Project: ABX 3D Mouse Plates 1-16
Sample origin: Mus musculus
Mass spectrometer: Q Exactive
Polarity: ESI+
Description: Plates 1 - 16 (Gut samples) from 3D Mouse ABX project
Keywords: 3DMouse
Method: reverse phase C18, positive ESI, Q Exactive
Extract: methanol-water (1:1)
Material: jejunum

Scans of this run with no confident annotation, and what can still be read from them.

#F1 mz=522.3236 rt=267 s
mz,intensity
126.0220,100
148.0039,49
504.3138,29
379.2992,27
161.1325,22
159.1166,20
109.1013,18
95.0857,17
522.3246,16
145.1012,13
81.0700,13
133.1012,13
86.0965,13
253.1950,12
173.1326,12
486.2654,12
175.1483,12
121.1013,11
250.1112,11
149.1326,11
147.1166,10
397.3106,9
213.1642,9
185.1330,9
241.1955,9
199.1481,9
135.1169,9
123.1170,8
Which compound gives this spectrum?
Composition C29H48NO5S+; not identified further. A better scan would help confirm this. (p = 0.91)

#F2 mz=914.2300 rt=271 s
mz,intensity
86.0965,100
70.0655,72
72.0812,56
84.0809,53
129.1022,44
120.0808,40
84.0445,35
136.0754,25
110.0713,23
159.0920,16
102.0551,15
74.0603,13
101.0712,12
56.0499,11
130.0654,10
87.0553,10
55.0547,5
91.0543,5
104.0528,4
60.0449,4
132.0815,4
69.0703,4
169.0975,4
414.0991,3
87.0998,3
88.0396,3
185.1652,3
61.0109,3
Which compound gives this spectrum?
Low-mass fragments fit 120.0808 C8H10N+, 86.0965 C5H12N+, 84.0809 C5H10N+, 72.0812 C4H10N+, 70.0655 C4H8N+. Commonly read as 120.0808 (phenylalanine immonium), 86.0965 (leucine or isoleucine immonium), 84.0809 (lysine or pipecolate immonium), though other structures fit.

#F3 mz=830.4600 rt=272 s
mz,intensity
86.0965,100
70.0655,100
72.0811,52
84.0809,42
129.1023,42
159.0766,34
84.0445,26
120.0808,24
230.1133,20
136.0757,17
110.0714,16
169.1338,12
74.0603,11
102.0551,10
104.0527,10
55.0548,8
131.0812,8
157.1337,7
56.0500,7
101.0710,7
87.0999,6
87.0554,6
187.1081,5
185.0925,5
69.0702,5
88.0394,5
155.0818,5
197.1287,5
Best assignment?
Low-mass fragments fit 159.0766 C6H11N2O3+, 86.0965 C5H12N+, 84.0809 C5H10N+, 72.0811 C4H10N+, 70.0655 C4H8N+. Commonly read as 86.0965 (leucine or isoleucine immonium), 84.0809 (lysine or pipecolate immonium), 70.0655 (proline immonium), though other structures fit.

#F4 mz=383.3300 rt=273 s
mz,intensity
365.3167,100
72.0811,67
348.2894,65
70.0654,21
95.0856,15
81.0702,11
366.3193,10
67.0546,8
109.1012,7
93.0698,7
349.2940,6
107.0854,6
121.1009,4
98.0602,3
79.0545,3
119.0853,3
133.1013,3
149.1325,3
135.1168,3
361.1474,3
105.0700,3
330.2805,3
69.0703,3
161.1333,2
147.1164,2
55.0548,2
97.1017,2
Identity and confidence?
Low-mass fragments fit 95.0856 C7H11+, 81.0702 C6H9+, 72.0811 C4H10N+, 70.0654 C4H8N+, 67.0546 C5H7+. Commonly read as 70.0654 (proline immonium), though other structures fit.

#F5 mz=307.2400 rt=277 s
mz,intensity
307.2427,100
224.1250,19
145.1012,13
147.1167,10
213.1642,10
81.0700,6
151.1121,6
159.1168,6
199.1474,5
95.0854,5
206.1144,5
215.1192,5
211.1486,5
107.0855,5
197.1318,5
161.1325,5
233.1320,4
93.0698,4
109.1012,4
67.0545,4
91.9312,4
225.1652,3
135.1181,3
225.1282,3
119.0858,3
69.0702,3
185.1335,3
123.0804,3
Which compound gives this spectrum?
Low-mass fragments fit 159.1168 C12H15+, 151.1121 C10H15O+, 147.1167 C11H15+, 145.1012 C11H13+, 81.0700 C6H9+.

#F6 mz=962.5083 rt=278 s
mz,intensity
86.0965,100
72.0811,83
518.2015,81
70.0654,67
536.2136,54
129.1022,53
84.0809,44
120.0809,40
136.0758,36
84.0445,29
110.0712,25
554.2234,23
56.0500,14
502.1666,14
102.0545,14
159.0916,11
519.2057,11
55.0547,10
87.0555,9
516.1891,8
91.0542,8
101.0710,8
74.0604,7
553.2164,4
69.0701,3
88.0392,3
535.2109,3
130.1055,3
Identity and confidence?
Low-mass fragments fit 120.0809 C8H10N+, 86.0965 C5H12N+, 84.0809 C5H10N+, 72.0811 C4H10N+, 70.0654 C4H8N+. Commonly read as 120.0809 (phenylalanine immonium), 86.0965 (leucine or isoleucine immonium), 84.0809 (lysine or pipecolate immonium), though other structures fit.

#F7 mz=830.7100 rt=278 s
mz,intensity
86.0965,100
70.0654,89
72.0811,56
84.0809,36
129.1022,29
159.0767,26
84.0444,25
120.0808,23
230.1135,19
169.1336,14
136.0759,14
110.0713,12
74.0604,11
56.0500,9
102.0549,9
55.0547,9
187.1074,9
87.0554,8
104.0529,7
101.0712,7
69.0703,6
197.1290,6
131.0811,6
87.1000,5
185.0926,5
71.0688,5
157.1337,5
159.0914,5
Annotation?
Low-mass fragments fit 159.0767 C6H11N2O3+, 86.0965 C5H12N+, 84.0809 C5H10N+, 72.0811 C4H10N+, 70.0654 C4H8N+. Commonly read as 86.0965 (leucine or isoleucine immonium), 84.0809 (lysine or pipecolate immonium), 70.0654 (proline immonium), though other structures fit.

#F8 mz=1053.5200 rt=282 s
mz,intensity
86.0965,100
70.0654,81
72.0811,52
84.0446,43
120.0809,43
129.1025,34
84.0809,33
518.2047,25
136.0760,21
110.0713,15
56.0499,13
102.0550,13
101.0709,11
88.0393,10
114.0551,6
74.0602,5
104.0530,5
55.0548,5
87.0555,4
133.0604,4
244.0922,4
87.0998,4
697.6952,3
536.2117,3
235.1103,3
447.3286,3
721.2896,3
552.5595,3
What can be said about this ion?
Low-mass fragments fit 120.0809 C8H10N+, 86.0965 C5H12N+, 84.0446 C4H6NO+, 72.0811 C4H10N+, 70.0654 C4H8N+. Commonly read as 120.0809 (phenylalanine immonium), 86.0965 (leucine or isoleucine immonium), 84.0446 (glutamate or glutamine fragment), though other structures fit.

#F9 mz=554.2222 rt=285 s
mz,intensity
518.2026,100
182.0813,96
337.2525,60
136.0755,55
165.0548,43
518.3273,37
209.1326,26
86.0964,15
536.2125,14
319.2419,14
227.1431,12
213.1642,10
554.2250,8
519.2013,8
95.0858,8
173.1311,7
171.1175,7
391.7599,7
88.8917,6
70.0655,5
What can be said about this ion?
Tentative formulas, best first: C26H36NO12+ (score 0.85, explains 81%). If C26H36NO12+: peaks explained: 518.2026 C26H32NO10+, 182.0813 C9H12NO3+, 136.0755 C8H10NO+. Precursor loses H2O to 536.2125, 2 H2O to 518.2026.

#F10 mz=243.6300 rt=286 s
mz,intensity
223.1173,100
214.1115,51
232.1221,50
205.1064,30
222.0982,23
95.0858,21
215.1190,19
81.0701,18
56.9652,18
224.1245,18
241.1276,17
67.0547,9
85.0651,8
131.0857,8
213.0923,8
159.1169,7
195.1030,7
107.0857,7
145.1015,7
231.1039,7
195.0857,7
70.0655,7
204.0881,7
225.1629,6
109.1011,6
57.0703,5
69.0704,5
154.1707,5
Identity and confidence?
Unknown.

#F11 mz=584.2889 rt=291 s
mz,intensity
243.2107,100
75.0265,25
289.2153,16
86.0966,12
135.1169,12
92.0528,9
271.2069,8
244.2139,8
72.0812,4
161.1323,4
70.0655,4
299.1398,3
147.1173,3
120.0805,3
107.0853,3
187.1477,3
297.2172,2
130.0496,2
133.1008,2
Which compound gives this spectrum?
Tentative formulas, best first: C29H46NO9S+ (score 0.26, explains 89%). Low-mass fragments fit 135.1169 C10H15+, 86.0966 C5H12N+.

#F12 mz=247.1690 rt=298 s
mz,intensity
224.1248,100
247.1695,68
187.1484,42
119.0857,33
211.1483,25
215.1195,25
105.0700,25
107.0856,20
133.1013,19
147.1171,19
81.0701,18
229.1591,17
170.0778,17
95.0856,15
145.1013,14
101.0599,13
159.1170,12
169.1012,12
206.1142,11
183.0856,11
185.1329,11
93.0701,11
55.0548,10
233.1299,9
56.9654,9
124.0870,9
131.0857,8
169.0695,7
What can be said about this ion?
Composition C16H23O2+; not identified further. (p = 0.98)

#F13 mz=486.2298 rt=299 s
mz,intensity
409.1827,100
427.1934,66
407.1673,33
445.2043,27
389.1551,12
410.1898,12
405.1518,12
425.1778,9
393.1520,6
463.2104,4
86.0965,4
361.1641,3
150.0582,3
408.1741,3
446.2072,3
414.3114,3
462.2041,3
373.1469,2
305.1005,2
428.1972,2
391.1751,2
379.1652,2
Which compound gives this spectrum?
Tentative formulas, best first: C18H36N3O12+ (score 0.14, explains 79%).

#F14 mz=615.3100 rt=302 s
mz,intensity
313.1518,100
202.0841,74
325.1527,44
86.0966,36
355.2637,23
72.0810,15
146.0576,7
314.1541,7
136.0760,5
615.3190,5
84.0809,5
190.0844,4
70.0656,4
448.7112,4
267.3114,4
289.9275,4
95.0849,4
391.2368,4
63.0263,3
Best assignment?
Tentative formulas, best first: C33H47N2O7S+ (score 0.20, explains 91%). Low-mass fragments fit 86.0966 C5H12N+, 72.0810 C4H10N+. Commonly read as 86.0966 (leucine or isoleucine immonium), though other structures fit.

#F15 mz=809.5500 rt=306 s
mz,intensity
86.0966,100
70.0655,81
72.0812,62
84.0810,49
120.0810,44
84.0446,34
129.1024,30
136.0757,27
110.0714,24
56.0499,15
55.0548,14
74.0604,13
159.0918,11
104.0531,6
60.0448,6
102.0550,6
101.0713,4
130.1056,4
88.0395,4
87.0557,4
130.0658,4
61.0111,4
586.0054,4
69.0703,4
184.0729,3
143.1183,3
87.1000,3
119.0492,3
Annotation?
Low-mass fragments fit 120.0810 C8H10N+, 86.0966 C5H12N+, 84.0810 C5H10N+, 72.0812 C4H10N+, 70.0655 C4H8N+. Commonly read as 120.0810 (phenylalanine immonium), 84.0810 (lysine or pipecolate immonium), 70.0655 (proline immonium), though other structures fit.
